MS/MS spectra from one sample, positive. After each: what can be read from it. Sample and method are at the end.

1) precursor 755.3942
#1 86.0964,101 C5H12N+
#2 125.0710,31
#3 167.0816,115 C8H11N2O2+
#4 184.1082,78 C8H14N3O2+
#5 195.0766,60 C9H11N2O3+
#6 212.1031,504 C9H14N3O3+
#7 213.1065,177
#8 229.1548,660 C11H21N2O3+
#9 230.1582,295
#10 309.1446,40
#11 316.1506,35
#12 343.1978,36
#13 413.2035,31
#14 414.2068,32
#15 440.2508,718 C20H34N5O6+
#16 441.2539,1000
#17 511.2230,37
#18 527.2465,103 C22H35N6O9+
#19 528.2496,222
#20 554.3376,48
#21 738.3860,36
#22 739.3702,100
Likely formula C33H54N8O12 ([M+H]+, ion C33H55N8O12+). Estimated probability 0.88. Retention time: 6.2 min.

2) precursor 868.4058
#1 195.1130,182 C10H15N2O2+
#2 227.1027,206 C10H15N2O4+
#3 296.1243,178 C13H18N3O5+
#4 296.1606,190 C14H22N3O4+
#5 324.1556,470 C15H22N3O5+
#6 325.1588,392 C24H21O+
#7 326.1613,143
#8 438.2432,172
#9 439.2455,158 C23H31N6O3+
#10 522.2198,169 C23H32N5O9+
#11 523.2230,401
#12 524.2255,383
#13 609.3148,167 C30H41N8O6+
#14 635.3035,137
#15 636.3068,415
#16 637.3097,709
#17 670.3410,162
#18 671.3437,365
#19 672.3465,1000
#20 756.9127,173
#21 852.4001,860
#22 853.3845,326
Best ion formula, uncertain: C37H58N9O15+. This scan alone may not settle the call. Estimated probability 0.77. Retention time: 6.2 min.

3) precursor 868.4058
#1 195.1129,216 C10H15N2O2+
#2 199.1078,108 C9H15N2O3+
#3 227.1027,267 C10H15N2O4+
#4 278.1136,105 C13H16N3O4+
#5 296.1243,260 C13H18N3O5+
#6 296.1607,224 C14H22N3O4+
#7 324.1555,756 C15H22N3O5+
#8 340.1870,79
#9 393.1772,139
#10 409.2449,172
#11 437.2399,274
#12 522.2199,726 C23H32N5O9+
#13 551.2830,261 C25H39N6O8+
#14 607.3090,200 C28H43N6O9+
#15 635.3040,858 C29H43N6O10+
#16 652.3304,80
#17 653.3143,82
#18 670.3410,1000
#19 749.3470,154 C33H49N8O12+
#20 850.3948,596 C37H56N9O14+ (H2O lost)
#21 851.3788,264 C37H55N8O15+ (NH3 lost)
#22 868.4055,80 C37H58N9O15+ precursor
Best ion formula, uncertain: C37H58N9O15+. Estimated probability 0.79. Retention time: 6.1 min.

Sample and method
Mass spectrometer: Orbitrap Fusion Lumos
Preparation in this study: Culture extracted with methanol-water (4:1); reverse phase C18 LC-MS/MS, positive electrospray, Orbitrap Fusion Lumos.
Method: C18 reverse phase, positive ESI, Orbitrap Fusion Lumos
Extract: methanol-water (4:1)
Bile acid set: conjugated (TG)
Run type: medium control
Genotype: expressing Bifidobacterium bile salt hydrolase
Material: bacterial culture
Strain: BL21(DE3)
Dataset: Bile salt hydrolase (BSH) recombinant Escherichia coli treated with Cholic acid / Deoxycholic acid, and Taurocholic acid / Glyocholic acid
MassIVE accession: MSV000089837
